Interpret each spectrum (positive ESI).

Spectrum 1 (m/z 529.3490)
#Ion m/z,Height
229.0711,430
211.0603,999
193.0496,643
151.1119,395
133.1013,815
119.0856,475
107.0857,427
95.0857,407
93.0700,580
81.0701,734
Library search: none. Formula: undetermined. Small ions: 133.1013 C10H13+, 119.0856 C9H11+, 107.0857 C8H11+, 95.0857 C7H11+, 93.0700 C7H9+, 81.0701 C6H9+. Retention time: 5.7 min.

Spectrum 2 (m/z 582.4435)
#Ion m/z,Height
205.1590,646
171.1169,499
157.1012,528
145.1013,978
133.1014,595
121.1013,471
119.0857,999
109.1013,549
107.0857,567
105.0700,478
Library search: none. Ranked ion formulas (unconfirmed): C37H61NO2P+ (100% of fragment height). Small ions: 171.1169 C13H15+, 157.1012 C12H13+, 145.1013 C11H13+, 133.1014 C10H13+, 119.0857 C9H11+, 109.1013 C8H13+, 107.0857 C8H11+, 105.0700 C8H9+. Retention time: 6.5 min.

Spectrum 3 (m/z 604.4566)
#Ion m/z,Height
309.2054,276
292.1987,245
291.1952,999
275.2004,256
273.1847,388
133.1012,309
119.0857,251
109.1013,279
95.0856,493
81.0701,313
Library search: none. Formula: undetermined. Small ions: 133.1012 C10H13+, 119.0857 C9H11+, 109.1013 C8H13+, 95.0856 C7H11+, 81.0701 C6H9+. Retention time: 5.8 min.

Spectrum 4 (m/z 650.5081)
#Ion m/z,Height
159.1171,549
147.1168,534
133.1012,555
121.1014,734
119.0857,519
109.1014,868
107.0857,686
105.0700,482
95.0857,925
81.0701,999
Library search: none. Formula: undetermined. Small ions: 159.1171 C12H15+, 147.1168 C11H15+, 133.1012 C10H13+, 119.0857 C9H11+, 109.1014 C8H13+, 107.0857 C8H11+, 105.0700 C8H9+, 95.0857 C7H11+, 81.0701 C6H9+. Retention time: 5.9 min.

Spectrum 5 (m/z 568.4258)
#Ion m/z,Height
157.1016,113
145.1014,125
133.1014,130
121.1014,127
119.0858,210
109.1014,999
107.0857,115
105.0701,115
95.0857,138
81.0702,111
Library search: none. Formula: undetermined. Small ions: 157.1016 C12H13+, 145.1014 C11H13+, 133.1014 C10H13+, 119.0858 C9H11+, 109.1014 C8H13+, 107.0857 C8H11+, 105.0701 C8H9+, 95.0857 C7H11+, 81.0702 C6H9+. Retention time: 6.5 min.

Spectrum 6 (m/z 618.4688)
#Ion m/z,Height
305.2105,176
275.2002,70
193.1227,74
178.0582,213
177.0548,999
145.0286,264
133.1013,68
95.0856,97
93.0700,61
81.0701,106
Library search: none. Formula: undetermined. Small ions: 133.1013 C10H13+, 95.0856 C7H11+, 93.0700 C7H9+, 81.0701 C6H9+. Retention time: 6.1 min.

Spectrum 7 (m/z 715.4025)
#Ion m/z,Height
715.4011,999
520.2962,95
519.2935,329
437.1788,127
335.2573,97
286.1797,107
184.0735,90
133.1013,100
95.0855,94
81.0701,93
Tentative composition C38H60NaO11+. Retention time: 5.5 min.
Annotated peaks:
- m/z 715.4011 C38H60NaO11+ (precursor)
- m/z 184.0735 C9H12O4+•
- m/z 133.1013 C10H13+
- m/z 95.0855 C7H11+
- m/z 81.0701 C6H9+

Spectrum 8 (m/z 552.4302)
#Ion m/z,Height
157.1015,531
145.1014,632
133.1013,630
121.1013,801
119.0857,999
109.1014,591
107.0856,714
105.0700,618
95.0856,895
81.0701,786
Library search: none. Formula: undetermined. Small ions: 157.1015 C12H13+, 145.1014 C11H13+, 133.1013 C10H13+, 119.0857 C9H11+, 109.1014 C8H13+, 107.0856 C8H11+, 105.0700 C8H9+, 95.0856 C7H11+, 81.0701 C6H9+. Retention time: 5.8 min.

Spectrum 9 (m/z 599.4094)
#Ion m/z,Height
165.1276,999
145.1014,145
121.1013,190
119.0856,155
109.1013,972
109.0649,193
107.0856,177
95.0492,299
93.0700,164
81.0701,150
The ion is C40H55O4+. Class: Prenol lipids. A better scan would help confirm this. Retention time: 6.0 min.
Annotated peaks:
- m/z 165.1276 C11H17O+
- m/z 145.1014 C11H13+
- m/z 119.0856 C9H11+
- m/z 109.1013 C8H13+
- m/z 109.0649 C7H9O+
- m/z 107.0856 C8H11+
- m/z 95.0492 C6H7O+
- m/z 93.0700 C7H9+
- m/z 81.0701 C6H9+

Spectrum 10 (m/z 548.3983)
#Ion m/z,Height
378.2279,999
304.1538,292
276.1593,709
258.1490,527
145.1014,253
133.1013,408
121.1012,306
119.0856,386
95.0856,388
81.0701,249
The ion is C32H54NO6+. A better scan would help confirm this. Retention time: 5.8 min.
Annotated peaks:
- m/z 378.2279 C21H32NO5+
- m/z 304.1538 C17H22NO4+
- m/z 276.1593 C16H22NO3+
- m/z 258.1490 C16H20NO2+
- m/z 145.1014 C11H13+
- m/z 133.1013 C10H13+
- m/z 119.0856 C9H11+
- m/z 95.0856 C7H11+
- m/z 81.0701 C6H9+

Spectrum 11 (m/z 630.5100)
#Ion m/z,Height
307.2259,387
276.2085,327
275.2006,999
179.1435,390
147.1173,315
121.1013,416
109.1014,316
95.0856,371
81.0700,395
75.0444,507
Tentative composition C39H68NO5+. Retention time: 6.4 min.
Annotated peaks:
- m/z 307.2259 C19H31O3+
- m/z 276.2085 C18H28O2+•
- m/z 275.2006 C18H27O2+
- m/z 179.1435 C12H19O+
- m/z 147.1173 C11H15+
- m/z 109.1014 C8H13+
- m/z 95.0856 C7H11+
- m/z 81.0700 C6H9+
- m/z 75.0444 C3H7O2+

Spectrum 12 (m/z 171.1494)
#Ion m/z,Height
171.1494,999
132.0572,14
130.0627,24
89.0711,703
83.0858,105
Ion C9H19N2O+, likely [M+H]+ of C9H18N2O; structure open. Retention time: 6.1 min.
Annotated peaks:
- m/z 171.1494 C9H19N2O+ (precursor)
- m/z 89.0711 C3H9N2O+ (C6H10 lost)
- m/z 83.0858 C6H11+ (C3H8N2O lost)
Chance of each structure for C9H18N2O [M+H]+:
- 3-Cyclohexyl-1,1-dimethylurea, CN(C)C(=O)NC1CCCCC1, p=0.12
- 1-Cyclohexyl-3-ethylurea, CCNC(=O)NC1CCCCC1, p=0.05
- something else, p=0.83

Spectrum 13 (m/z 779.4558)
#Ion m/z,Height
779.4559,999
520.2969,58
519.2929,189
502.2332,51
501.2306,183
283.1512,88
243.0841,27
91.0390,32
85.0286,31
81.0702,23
Ion C40H68NaO13+, likely [M+Na]+ of C40H68O13; structure open. Retention time: 5.4 min.
Annotated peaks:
- m/z 779.4559 C40H68NaO13+ (precursor)
- m/z 283.1512 C13H24NaO5+
- m/z 243.0841 C9H16NaO6+
- m/z 91.0390 C3H7O3+
- m/z 85.0286 C4H5O2+
- m/z 81.0702 C6H9+

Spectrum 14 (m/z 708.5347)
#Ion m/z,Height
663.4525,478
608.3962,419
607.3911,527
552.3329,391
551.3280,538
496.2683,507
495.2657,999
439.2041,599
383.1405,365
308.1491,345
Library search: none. Formula: undetermined. Retention time: 6.1 min.

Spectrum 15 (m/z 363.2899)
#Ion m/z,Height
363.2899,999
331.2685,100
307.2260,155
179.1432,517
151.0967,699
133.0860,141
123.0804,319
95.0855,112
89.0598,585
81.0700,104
The ion is C23H39O3+. Retention time: 5.7 min.
Annotated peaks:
- m/z 363.2899 C23H39O3+ (precursor)
- m/z 307.2260 C19H31O3+ (C4H8 lost)
- m/z 179.1432 C12H19O+
- m/z 123.0804 C8H11O+
- m/z 95.0855 C7H11+
- m/z 81.0700 C6H9+
Chance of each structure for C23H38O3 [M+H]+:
- methyl 11-(3,4-dimethyl-5-pentylfuran-2-yl)undec-10-enoate, CCCCCc1oc(C=CCCCCCCCCC(=O)OC)c(C)c1C, p=0.19
- something else, p=0.81

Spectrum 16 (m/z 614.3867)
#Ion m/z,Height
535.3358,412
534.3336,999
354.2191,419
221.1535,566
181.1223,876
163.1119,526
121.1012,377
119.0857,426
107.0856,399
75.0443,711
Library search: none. Ranked ion formulas (unconfirmed): C39H52NO5+ (95% of fragment height). Small ions: 119.0857 C9H11+, 107.0856 C8H11+, 75.0443 C3H7O2+. Retention time: 5.8 min.

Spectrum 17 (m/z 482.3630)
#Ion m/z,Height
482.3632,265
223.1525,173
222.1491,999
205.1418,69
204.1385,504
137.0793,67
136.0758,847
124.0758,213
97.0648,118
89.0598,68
Tentative composition C31H48NO3+. Another ion of the same compound would help confirm this. Retention time: 5.8 min.
Annotated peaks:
- m/z 482.3632 C31H48NO3+ (precursor)
- m/z 222.1491 C13H20NO2+
- m/z 204.1385 C13H18NO+
- m/z 136.0758 C8H10NO+
- m/z 124.0758 C7H10NO+
- m/z 97.0648 C6H9O+

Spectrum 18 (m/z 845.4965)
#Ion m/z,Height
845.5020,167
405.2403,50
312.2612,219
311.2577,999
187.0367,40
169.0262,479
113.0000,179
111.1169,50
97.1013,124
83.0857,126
Ion C40H79O14P2+, likely [2M+H]+ of C20H39O7P; structure open. Another ion of the same compound would help confirm this. Retention time: 5.3 min.
Annotated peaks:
- m/z 845.5020 C40H79O14P2+ (precursor)
- m/z 405.2403 C20H38O6P+
- m/z 311.2577 C19H35O3+
- m/z 187.0367 C4H12O6P+
- m/z 169.0262 C4H10O5P+
- m/z 113.0000 CH6O4P+
- m/z 111.1169 C8H15+
- m/z 97.1013 C7H13+
- m/z 83.0857 C6H11+

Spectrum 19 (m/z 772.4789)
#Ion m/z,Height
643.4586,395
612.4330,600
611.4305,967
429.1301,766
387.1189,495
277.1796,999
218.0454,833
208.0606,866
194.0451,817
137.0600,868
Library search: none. Formula: undetermined. Retention time: 6.2 min.

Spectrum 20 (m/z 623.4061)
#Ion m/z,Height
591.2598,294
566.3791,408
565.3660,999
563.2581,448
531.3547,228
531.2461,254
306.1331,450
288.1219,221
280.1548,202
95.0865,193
Tentative composition C37H55N2O6+. Retention time: 5.7 min.

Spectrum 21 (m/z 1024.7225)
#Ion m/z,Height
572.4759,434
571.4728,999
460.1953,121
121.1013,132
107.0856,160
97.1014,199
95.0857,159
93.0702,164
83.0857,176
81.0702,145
Tentatively the lipid PI O-48:7 (C57H99O12P, [M+NH4]+). Retention time: 6.4 min.
Annotated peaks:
- m/z 571.4728 C37H63O4+
- m/z 107.0856 C8H11+
- m/z 97.1014 C7H13+
- m/z 95.0857 C7H11+
- m/z 93.0702 C7H9+
- m/z 83.0857 C6H11+
- m/z 81.0702 C6H9+

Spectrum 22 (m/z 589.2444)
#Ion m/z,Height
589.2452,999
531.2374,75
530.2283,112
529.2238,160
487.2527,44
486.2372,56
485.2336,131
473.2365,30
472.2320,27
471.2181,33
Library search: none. Formula: undetermined. Precursor loses C2H4O2 to 529.2238. Retention time: 5.8 min.

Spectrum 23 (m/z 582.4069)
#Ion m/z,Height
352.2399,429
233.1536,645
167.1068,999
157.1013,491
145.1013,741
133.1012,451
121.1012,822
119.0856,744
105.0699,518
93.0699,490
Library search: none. Formula: undetermined. Small ions: 157.1013 C12H13+, 145.1013 C11H13+, 133.1012 C10H13+, 119.0856 C9H11+, 105.0699 C8H9+, 93.0699 C7H9+. Retention time: 5.9 min.

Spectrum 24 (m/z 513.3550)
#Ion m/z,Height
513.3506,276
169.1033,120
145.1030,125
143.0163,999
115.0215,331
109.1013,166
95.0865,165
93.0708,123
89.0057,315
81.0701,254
Tentative composition C32H49O5+. A better scan would help confirm this. Some main peaks are unassigned, so the spectrum may be mixed. Retention time: 5.7 min.

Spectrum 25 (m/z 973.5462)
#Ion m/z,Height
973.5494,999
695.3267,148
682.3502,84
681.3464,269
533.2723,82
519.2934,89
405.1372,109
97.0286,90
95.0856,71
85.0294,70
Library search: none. Formula: undetermined. Small ions: 95.0856 C7H11+, 85.0294 C4H5O2+. Retention time: 5.6 min.

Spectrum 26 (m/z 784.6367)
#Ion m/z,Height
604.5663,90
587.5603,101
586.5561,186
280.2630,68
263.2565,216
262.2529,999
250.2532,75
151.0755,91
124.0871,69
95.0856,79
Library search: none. Formula: undetermined. Small ions: 95.0856 C7H11+. Retention time: 5.9 min.

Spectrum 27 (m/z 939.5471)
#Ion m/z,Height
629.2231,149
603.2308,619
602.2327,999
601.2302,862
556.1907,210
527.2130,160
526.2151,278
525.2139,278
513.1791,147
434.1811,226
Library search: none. Formula: undetermined. Retention time: 6.4 min.

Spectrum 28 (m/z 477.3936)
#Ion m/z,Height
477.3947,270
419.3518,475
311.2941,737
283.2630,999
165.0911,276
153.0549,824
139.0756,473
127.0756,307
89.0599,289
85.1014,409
Tentative composition C30H53O4+. Retention time: 6.0 min.
Annotated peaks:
- m/z 477.3947 C30H53O4+ (precursor)
- m/z 419.3518 C27H47O3+ (C3H6O lost)
- m/z 311.2941 C20H39O2+
- m/z 283.2630 C18H35O2+
- m/z 165.0911 C10H13O2+
- m/z 153.0549 C8H9O3+
- m/z 139.0756 C8H11O2+
- m/z 127.0756 C7H11O2+
- m/z 85.1014 C6H13+
Chance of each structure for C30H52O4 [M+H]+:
- CCCCCCCCCCCCCCCCCCCCCCCC1=C(O)C(=O)C=C(OC)C1=O (in silico), p=0.06
- (4-hydroxy-3-methoxyphenyl)methyl docosanoate, CCCCCCCCCCCCCCCCCCCCCC(=O)OCc1ccc(O)c(OC)c1, p=0.04
- something else, p=0.90

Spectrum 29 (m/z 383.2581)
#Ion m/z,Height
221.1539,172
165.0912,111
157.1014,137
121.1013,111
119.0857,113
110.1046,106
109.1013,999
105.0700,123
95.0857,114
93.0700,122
Ion C25H35O3+, likely [M+H]+ of C25H34O3; structure open. Retention time: 5.3 min.
Annotated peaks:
- m/z 221.1539 C14H21O2+
- m/z 165.0912 C10H13O2+
- m/z 157.1014 C12H13+
- m/z 119.0857 C9H11+
- m/z 109.1013 C8H13+
- m/z 105.0700 C8H9+
- m/z 95.0857 C7H11+
- m/z 93.0700 C7H9+

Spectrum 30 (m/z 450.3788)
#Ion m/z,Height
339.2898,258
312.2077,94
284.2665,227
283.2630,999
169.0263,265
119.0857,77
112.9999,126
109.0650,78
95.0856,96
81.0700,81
Tentative composition C24H52NO6+. Some main peaks are unassigned, so the spectrum may be mixed. Retention time: 5.8 min.

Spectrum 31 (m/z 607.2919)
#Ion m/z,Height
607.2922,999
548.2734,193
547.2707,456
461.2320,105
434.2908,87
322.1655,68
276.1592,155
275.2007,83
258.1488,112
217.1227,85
Tentative composition C36H39N4O5+. Retention time: 6.1 min.
Annotated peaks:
- m/z 607.2922 C36H39N4O5+ (precursor)
- m/z 547.2707 C34H35N4O3+ (C2H4O2 lost)
- m/z 322.1655 C17H24NO5+
- m/z 276.1592 C16H22NO3+
- m/z 275.2007 C18H27O2+
- m/z 258.1488 C16H20NO2+
- m/z 217.1227 C14H17O2+

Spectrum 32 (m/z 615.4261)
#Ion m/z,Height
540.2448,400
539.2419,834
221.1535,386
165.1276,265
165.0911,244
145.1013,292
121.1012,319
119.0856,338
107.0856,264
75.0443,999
Tentative composition C37H59O7+. Retention time: 5.7 min.
Annotated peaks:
- m/z 221.1535 C14H21O2+
- m/z 165.1276 C11H17O+
- m/z 165.0911 C10H13O2+
- m/z 145.1013 C11H13+
- m/z 119.0856 C9H11+
- m/z 107.0856 C8H11+
- m/z 75.0443 C3H7O2+

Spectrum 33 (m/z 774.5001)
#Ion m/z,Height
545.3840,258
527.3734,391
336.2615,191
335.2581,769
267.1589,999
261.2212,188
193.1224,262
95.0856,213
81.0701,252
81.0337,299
Ion C40H72NO13+, likely [M+NH4]+ of C40H68O13; structure open. Another ion of the same compound would help confirm this. Retention time: 5.4 min.
Annotated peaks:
- m/z 335.2581 C21H35O3+
- m/z 267.1589 C15H23O4+
- m/z 261.2212 C18H29O+
- m/z 193.1224 C12H17O2+
- m/z 95.0856 C7H11+
- m/z 81.0701 C6H9+
- m/z 81.0337 C5H5O+

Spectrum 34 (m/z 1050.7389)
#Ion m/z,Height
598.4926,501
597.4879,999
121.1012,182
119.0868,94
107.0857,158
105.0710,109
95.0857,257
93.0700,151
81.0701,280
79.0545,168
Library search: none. Formula: undetermined. Small ions: 107.0857 C8H11+, 105.0710 C8H9+, 95.0857 C7H11+, 93.0700 C7H9+, 81.0701 C6H9+, 79.0545 C6H7+. Retention time: 6.0 min.

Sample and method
Species: Zea mays
Acquired on: Q-Exactive
Preparation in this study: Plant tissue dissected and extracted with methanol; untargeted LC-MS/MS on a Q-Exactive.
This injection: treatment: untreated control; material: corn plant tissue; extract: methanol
Project: Corn-Bacillus Interaction V
